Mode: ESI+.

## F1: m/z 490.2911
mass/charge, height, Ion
70.0654, 0.12, C4H8N+
72.0810, 0.52, C4H10N+
86.0964, 0.14, C5H12N+
116.0704, 0.04, 
120.0807, 0.05, C8H10N+
137.0595, 0.33, C8H9O2+
179.0700, 0.13, C10H11O3+
229.1548, 0.08, C11H21N2O3+
249.1591, 0.06, C14H21N2O2+
250.1434, 1.00, C14H20NO3+
251.1467, 0.17, 
267.1698, 0.76, C14H23N2O3+
268.1733, 0.13, 
445.2328, 0.58, C24H33N2O6+ (loss of C2H7N)
446.2363, 0.17, 
Call: Ion formula probably C26H40N3O6+. Estimated probability 0.55. Retention time: 169 s.

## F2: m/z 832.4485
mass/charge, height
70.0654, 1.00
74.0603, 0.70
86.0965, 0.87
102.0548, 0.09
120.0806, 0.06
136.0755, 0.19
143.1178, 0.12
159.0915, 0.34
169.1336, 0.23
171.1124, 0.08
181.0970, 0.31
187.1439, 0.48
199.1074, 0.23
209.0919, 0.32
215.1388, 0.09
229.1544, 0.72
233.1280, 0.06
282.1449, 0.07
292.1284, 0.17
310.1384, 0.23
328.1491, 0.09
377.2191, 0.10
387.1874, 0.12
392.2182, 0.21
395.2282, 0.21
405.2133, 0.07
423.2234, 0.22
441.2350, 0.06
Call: Small ions: 159.0915 C10H11N2+, 120.0806 C8H10N+, 102.0548 C4H8NO2+, 86.0965 C5H12N+, 74.0603 C3H8NO+, 70.0654 C4H8N+. Possible markers: 159.0915 (tryptophan immonium), 86.0965 (leucine or isoleucine immonium), 70.0654 (proline immonium). Retention time: 170 s.

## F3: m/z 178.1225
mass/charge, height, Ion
58.0656, 0.19, C3H8N+ dimethyliminium
59.0496, 0.37, C3H7O+
59.0734, 0.02, 
60.0530, 0.02, 
91.0542, 0.11, C7H7+ (loss of C4H9NO)
119.0491, 0.44, C8H7O+ (loss of C3H9N)
120.0524, 0.04, 
128.9507, 0.02, 
145.0280, 0.02, 
178.1226, 1.00, C11H16NO+ precursor
Call: Likely trimethyl(phenacyl)azanium, C[N+](C)(C)CC(=O)c1ccccc1 (C11H16NO, [M]+). Estimated probability 0.73. Retention time: 170 s.
Chance of each structure for C11H16NO [M]+: trimethyl(phenacyl)azanium, C[N+](C)(C)CC(=O)c1ccccc1 (0.73) | not listed (0.27)

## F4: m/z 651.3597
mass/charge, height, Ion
86.0964, 0.44, C5H12N+
116.0705, 0.56, C5H10NO2+
120.0807, 0.19, C8H10N+
194.1175, 0.13, C11H16NO2+
212.1278, 0.44, C11H18NO3+
228.1018, 0.23, C14H14NO2+
229.1545, 0.32, C11H21N2O3+
230.1387, 0.15, C11H20NO4+
233.1647, 0.22, C14H21N2O+
246.1120, 0.14, C14H16NO3+
261.1593, 0.21, C15H21N2O2+
264.1226, 0.73, C14H18NO4+
282.1332, 0.13, C14H20NO5+
311.1744, 0.87, C19H23N2O2+
312.1777, 0.17, 
339.1701, 0.38, C20H23N2O3+
341.1858, 1.00, C20H25N2O3+
342.1890, 0.21, 
351.1701, 0.16, C21H23N2O3+
359.1963, 0.80, C20H27N2O4+
360.1995, 0.18, 
369.1806, 0.47, C21H25N2O4+
377.2068, 0.18, C20H29N2O5+
387.1911, 0.37, C21H27N2O5+
405.2020, 0.12, C21H29N2O6+
452.2538, 0.27, 
482.2645, 0.31, 
500.2748, 0.14, C27H38N3O6+
Call: Ion formula probably C32H51N4O10+. Estimated probability 0.64. Retention time: 170 s.

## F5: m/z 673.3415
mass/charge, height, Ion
70.0654, 0.23, C4H8N+
72.0811, 0.16, C4H10N+
74.0604, 0.09, C3H8NO+
86.0966, 0.54, C5H12N+
120.0808, 0.07, C8H10N+
138.0525, 0.16, C5H9NNaO2+
159.0918, 0.06, C10H11N2+
199.1802, 0.11, C11H23N2O+
206.0787, 0.09, C9H13NNaO3+
216.0970, 0.06, C8H14N3O4+
240.1364, 0.11, C14H19NNaO+
297.1569, 0.06, 
301.1523, 0.12, 
304.1151, 0.16, 
319.1624, 0.26, 
364.2186, 0.11, 
368.2297, 0.10, 
410.2422, 0.06, 
414.2351, 0.19, 
456.2471, 0.13, 
511.2881, 0.44, C26H40N4NaO5+
512.2936, 0.10, 
523.2901, 0.06, 
553.2997, 0.35, 
554.3046, 0.12, 
576.2888, 0.06, 
637.3223, 0.11, 
673.3419, 1.00, C32H50N4NaO10+ precursor
Call: Likely formula C32H50N4O10 ([M+Na]+, ion C32H50N4NaO10+). Estimated probability 0.87. Retention time: 171 s.
Chance of each structure for C32H50N4O10 [M+Na]+: CC(C)CC(NC(=O)C(Cc1ccccc1)NCC(=O)C(O)C(O)C(O)CO)C(=O)NC(CC(C)C)C(=O)N1CCCC1C(=O)O (in silico) (0.06) | CCC(C)C(NC(=O)C(Cc1ccccc1)NCC(=O)C(O)C(O)C(O)CO)C(=O)NC(CC(C)C)C(=O)N1CCCC1C(=O)O (in silico) (0.03) | CCC(C)C(NC(=O)C(CC(C)C)NC(=O)C(Cc1ccccc1)NCC(=O)C(O)C(O)C(O)CO)C(=O)N1CCCC1C(=O)O (in silico) (0.03) | not listed (0.88)

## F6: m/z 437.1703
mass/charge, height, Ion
70.0654, 0.18, C4H8N+
72.0810, 0.79, C4H10N+
86.0965, 0.19, C5H12N+
89.0599, 0.04, 
116.0704, 0.05, C5H10NO2+
120.0809, 0.09, C8H10N+
211.1052, 0.04, 
324.1883, 0.10, 
349.0707, 0.14, C20H13O6+ (loss of C4H12N2)
366.0960, 0.07, C20H16NO6+ (loss of C4H9N)
378.0971, 1.00, C21H16NO6+ (loss of C3H9N)
379.1005, 0.22, 
420.1439, 0.83, C24H22NO6+ (loss of NH3)
421.1476, 0.30, 
Call: Ion formula probably C24H25N2O6+. Estimated probability 0.82. Retention time: 171 s.

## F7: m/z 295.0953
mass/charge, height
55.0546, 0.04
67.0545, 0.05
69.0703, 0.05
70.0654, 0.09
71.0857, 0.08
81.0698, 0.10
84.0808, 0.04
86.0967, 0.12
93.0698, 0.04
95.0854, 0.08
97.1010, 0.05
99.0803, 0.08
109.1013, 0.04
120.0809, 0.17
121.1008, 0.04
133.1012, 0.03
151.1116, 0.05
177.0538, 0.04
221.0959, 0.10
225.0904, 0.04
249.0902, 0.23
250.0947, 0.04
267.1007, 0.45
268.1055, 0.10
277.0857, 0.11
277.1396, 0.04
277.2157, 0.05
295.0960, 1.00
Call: Precursor loses H2O to 277.0857, CO to 267.1007, CH2O2 to 249.0902. Formula candidates: C13H16ClN4O2+ (score 0.63, explains 88%); C10H19N2O6S+ (score 0.16, explains 84%). If right, neutral C13H15ClN4O2, [M+H]+. Under C13H16ClN4O2+: fragments: 277.0857 C13H14ClN4O+, 267.1007 C12H16ClN4O+, 249.0902 C12H14ClN4+, 225.0904 C10H14ClN4+, 177.0538 C5H10ClN4O+, 151.1116 C10H15O+, 133.1012 C10H13+, 121.1008 C9H13+, 120.0809 C8H10N+, 109.1013 C8H13+, 99.0803 C6H11O+, 97.1010 C7H13+, 95.0854 C7H11+, 93.0698 C7H9+, 86.0967 C5H12N+, 84.0808 C5H10N+, 81.0698 C6H9+, 71.0857 C5H11+, 70.0654 C4H8N+, 69.0703 C5H9+, 67.0545 C5H7+, 55.0546 C4H7+. Retention time: 171 s.

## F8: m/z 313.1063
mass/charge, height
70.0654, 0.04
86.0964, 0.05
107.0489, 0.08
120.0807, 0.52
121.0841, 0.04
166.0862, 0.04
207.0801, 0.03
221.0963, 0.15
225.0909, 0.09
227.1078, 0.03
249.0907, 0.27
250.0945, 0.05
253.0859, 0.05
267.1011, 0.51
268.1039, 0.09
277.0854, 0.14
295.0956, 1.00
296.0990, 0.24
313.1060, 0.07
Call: Precursor loses H2O to 295.0956, 2 H2O to 277.0854, CH2O2 to 267.1011, CH2O2 + H2O to 249.0907. Small ions: 120.0807 C8H10N+. Possible markers: 120.0807 (phenylalanine immonium). Retention time: 171 s.

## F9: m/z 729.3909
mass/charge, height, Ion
70.0654, 0.71, C4H8N+
72.0810, 0.12, C4H10N+
86.0965, 0.47, C5H12N+
98.0599, 0.10, C5H8NO+
116.0706, 0.05, C5H10NO2+
120.0807, 0.32, C8H10N+
126.0549, 0.14, C6H8NO2+
130.0652, 0.06, C9H8N+
136.0754, 0.07, C8H10NO+
141.1019, 0.20, C7H13N2O+
167.1176, 0.06, C9H15N2O+
169.0973, 0.48, C8H13N2O2+
175.0867, 0.05, C10H11N2O+
185.1290, 0.06, C9H17N2O2+
195.1126, 0.16, C10H15N2O2+
203.1396, 0.11, C9H19N2O3+
234.1231, 0.25, C12H16N3O2+
266.1500, 0.28, C13H20N3O3+
282.1812, 0.06, C14H24N3O3+
300.1338, 0.12, C16H18N3O3+
351.2401, 0.06, 
359.1711, 0.25, 
360.1747, 0.04, 
371.2272, 0.10, 
379.2334, 0.15, 
380.2387, 0.05, 
468.2823, 1.00, 
469.2831, 0.27, 
Call: Likely formula C35H52N8O9 ([M+H]+, ion C35H53N8O9+). Class: Polypeptides. A better scan would help confirm this. Estimated probability 0.85. Retention time: 172 s.
Chance of each structure for C35H52N8O9 [M+H]+: CC(C)CC(NC(=O)C(C)NC(=O)C1CCCN1C(=O)C1CCCN1C(=O)C(Cc1ccccc1)NC(=O)C(N)CC(N)=O)C(=O)NC(C)C(=O)O (in silico) (0.15) | not listed (0.85)

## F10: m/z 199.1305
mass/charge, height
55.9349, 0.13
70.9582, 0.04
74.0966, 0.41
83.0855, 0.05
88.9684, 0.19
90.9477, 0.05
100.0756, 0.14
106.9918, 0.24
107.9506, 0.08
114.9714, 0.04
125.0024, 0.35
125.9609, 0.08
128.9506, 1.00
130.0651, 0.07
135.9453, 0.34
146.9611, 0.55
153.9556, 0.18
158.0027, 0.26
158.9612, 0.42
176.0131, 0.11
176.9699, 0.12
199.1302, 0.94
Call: Ion formula probably C9H20NaO3+. This ion alone may not settle the call. Much of the strong signal is not assigned to this ion. Retention time: 172 s.

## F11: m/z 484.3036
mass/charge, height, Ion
70.0654, 0.53, C4H8N+
72.0809, 0.07, C4H10N+
83.0602, 0.05, C4H7N2+
84.0443, 0.02, 
84.0809, 0.07, C5H10N+
86.0965, 0.33, C5H12N+
95.0602, 0.08, C5H7N2+
104.0527, 0.05, 
109.1011, 0.02, C8H13+
110.0713, 0.58, C5H8N3+
112.0870, 0.05, C5H10N3+
116.0706, 0.09, C5H10NO2+
119.0852, 0.02, 
120.0806, 0.16, C8H10N+
129.1022, 0.05, C6H13N2O+
130.0650, 0.02, C9H8N+
136.0755, 0.04, C8H10NO+
140.0681, 0.15, 
156.0768, 0.25, C6H10N3O2+
159.0916, 0.12, C10H11N2+
197.1286, 0.02, 
213.1226, 0.02, 
231.1228, 0.02, C11H19O5+
243.1708, 0.06, C12H23N2O3+
438.2956, 0.18, C23H40N3O5+ (loss of CH2O2)
439.2973, 0.05, 
466.2919, 0.05, C24H40N3O6+ (loss of H2O)
484.3014, 1.00, C24H42N3O7+ precursor
Call: Ion formula probably C24H42N3O7+. A better scan would help confirm this. Estimated probability 0.63. Retention time: 172 s.

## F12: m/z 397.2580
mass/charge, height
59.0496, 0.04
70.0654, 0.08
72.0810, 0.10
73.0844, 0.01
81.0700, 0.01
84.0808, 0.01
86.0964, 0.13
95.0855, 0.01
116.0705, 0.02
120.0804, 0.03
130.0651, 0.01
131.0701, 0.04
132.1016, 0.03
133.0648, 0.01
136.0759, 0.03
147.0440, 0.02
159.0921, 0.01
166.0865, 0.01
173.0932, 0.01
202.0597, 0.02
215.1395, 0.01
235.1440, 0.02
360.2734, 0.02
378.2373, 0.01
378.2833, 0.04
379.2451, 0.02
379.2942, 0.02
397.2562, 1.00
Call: Small ions: 130.0651 C9H8N+, 120.0804 C8H10N+, 116.0705 C5H10NO2+, 86.0964 C5H12N+, 72.0810 C4H10N+, 70.0654 C4H8N+, 59.0496 C3H7O+. Possible markers: 120.0804 (phenylalanine immonium), 86.0964 (leucine or isoleucine immonium), 70.0654 (proline immonium). Retention time: 172 s.

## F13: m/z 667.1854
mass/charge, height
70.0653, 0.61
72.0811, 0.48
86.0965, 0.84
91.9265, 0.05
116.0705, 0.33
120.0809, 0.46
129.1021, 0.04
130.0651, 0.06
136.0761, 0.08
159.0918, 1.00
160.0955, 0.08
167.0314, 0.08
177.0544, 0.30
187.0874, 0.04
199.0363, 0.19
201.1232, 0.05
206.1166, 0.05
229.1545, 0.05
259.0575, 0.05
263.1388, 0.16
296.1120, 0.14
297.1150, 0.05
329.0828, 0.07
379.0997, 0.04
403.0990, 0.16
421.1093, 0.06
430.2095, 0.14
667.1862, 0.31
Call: Small ions: 136.0761 C8H10NO+, 130.0651 C9H8N+, 120.0809 C8H10N+, 116.0705 C5H10NO2+, 86.0965 C5H12N+, 72.0811 C4H10N+, 70.0653 C4H8N+. Possible markers: 120.0809 (phenylalanine immonium), 86.0965 (leucine or isoleucine immonium), 70.0653 (proline immonium). Retention time: 173 s.

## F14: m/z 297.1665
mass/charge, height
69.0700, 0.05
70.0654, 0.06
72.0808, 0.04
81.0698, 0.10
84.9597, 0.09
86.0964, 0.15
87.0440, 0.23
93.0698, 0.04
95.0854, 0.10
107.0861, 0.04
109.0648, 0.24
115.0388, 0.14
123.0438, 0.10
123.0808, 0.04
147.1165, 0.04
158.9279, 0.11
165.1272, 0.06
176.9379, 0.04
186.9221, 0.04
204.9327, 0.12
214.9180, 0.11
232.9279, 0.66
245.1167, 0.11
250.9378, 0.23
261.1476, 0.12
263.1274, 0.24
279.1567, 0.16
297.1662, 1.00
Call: Precursor loses H2O to 279.1567. Small ions: 147.1165 C11H15+, 115.0388 C5H7O3+, 107.0861 C8H11+, 95.0854 C7H11+, 93.0698 C7H9+, 87.0440 C4H7O2+, 86.0964 C5H12N+, 81.0698 C6H9+, 72.0808 C4H10N+, 70.0654 C4H8N+, 69.0700 C5H9+. Possible markers: 86.0964 (leucine or isoleucine immonium). Retention time: 173 s.

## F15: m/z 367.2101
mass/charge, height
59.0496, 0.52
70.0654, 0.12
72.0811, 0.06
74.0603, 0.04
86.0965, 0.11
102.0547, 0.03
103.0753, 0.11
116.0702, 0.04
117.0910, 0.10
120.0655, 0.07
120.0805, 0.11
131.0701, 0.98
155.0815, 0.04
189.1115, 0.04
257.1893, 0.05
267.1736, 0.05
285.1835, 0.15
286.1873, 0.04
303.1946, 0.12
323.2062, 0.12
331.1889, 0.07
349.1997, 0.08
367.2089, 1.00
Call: Precursor loses CH2O2 + H2O to 303.1946. Small ions: 120.0805 C8H10N+, 120.0655 C4H10NO3+, 86.0965 C5H12N+, 72.0811 C4H10N+, 70.0654 C4H8N+, 59.0496 C3H7O+. Retention time: 174 s.

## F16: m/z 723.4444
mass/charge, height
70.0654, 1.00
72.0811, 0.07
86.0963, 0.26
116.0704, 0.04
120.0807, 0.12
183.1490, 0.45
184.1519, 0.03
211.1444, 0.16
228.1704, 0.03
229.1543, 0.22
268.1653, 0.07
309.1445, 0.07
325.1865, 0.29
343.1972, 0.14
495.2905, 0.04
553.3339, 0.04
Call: Small ions: 120.0807 C8H10N+, 86.0963 C5H12N+, 72.0811 C4H10N+, 70.0654 C4H8N+. Possible markers: 86.0963 (leucine or isoleucine immonium), 70.0654 (proline immonium). Retention time: 174 s.

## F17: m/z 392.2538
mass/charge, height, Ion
70.0654, 0.05, C4H8N+
71.0858, 0.03, 
86.0965, 0.85, C5H12N+
87.0997, 0.04, 
116.0705, 0.04, 
120.0807, 1.00, C8H10N+
121.0839, 0.07, 
132.1019, 0.03, 
149.0233, 0.23, C8H5O3+
199.1802, 0.13, C11H23N2O+
227.1754, 0.04, 
233.1647, 0.57, C14H21N2O+
234.1678, 0.10, 
245.1856, 0.07, C12H25N2O3+
261.1593, 0.17, C15H21N2O2+
262.1629, 0.03, 
Call: Tentatively Leu-Phe-Ile, CCC(C)C(NC(=O)C(Cc1ccccc1)NC(=O)C(N)CC(C)C)C(=O)O or a related isomer (C21H33N3O4, [M+H]+). Estimated probability 0.53. Retention time: 175 s.
Chance of each structure for C21H33N3O4 [M+H]+: Ile-Phe-Ile, CCC(C)C(N)C(=O)NC(Cc1ccccc1)C(=O)NC(C(=O)O)C(C)CC (0.09) | Leu-Phe-Ile, CCC(C)C(NC(=O)C(Cc1ccccc1)NC(=O)C(N)CC(C)C)C(=O)O (0.07) | Leu-Phe-Leu, CC(C)CC(N)C(=O)NC(Cc1ccccc1)C(=O)NC(CC(C)C)C(=O)O (0.05) | Ile-Phe-Leu, CCC(C)C(N)C(=O)NC(Cc1ccccc1)C(=O)NC(CC(C)C)C(=O)O (0.03) | not listed (0.76)

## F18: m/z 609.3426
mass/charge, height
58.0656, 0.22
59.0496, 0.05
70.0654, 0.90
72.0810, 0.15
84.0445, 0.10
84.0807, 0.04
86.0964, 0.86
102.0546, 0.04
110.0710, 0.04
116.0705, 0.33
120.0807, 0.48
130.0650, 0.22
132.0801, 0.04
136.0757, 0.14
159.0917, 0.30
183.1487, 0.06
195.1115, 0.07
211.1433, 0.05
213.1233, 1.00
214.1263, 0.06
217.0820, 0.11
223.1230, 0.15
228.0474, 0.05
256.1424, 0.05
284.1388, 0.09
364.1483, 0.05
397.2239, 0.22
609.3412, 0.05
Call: Small ions: 130.0650 C9H8N+, 120.0807 C8H10N+, 116.0705 C5H10NO2+, 86.0964 C5H12N+, 84.0445 C4H6NO+, 72.0810 C4H10N+, 70.0654 C4H8N+, 59.0496 C3H7O+, 58.0656 C3H8N+. Possible markers: 130.0650 (indole methylene), 120.0807 (phenylalanine immonium), 86.0964 (leucine or isoleucine immonium). Retention time: 175 s.

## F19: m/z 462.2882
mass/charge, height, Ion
56.0499, 0.10, C3H6N+
70.0654, 0.09, C4H8N+
71.0858, 0.03, 
86.0964, 0.13, C5H12N+
97.1011, 0.05, C7H13+
102.0549, 0.06, C4H8NO2+
104.0527, 0.43, C4H10NS+
120.0807, 0.07, C8H10N+
125.0960, 0.06, C8H13O+
133.0316, 0.42, C5H9O2S+
150.0582, 1.00, C5H12NO2S+
151.0620, 0.05, 
189.1116, 0.05, C9H17O4+
Call: Ion formula probably C23H44NO6S+. Estimated probability 0.72. Retention time: 175 s.

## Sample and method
Organism or sample type: Mus musculus
MS platform: Q Exactive
Method: C18 UHPLC, Q Exactive, positive mode
Strain: C57BL/6N
Material: feces
Study: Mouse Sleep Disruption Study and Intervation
Keywords: Sleep Disruption
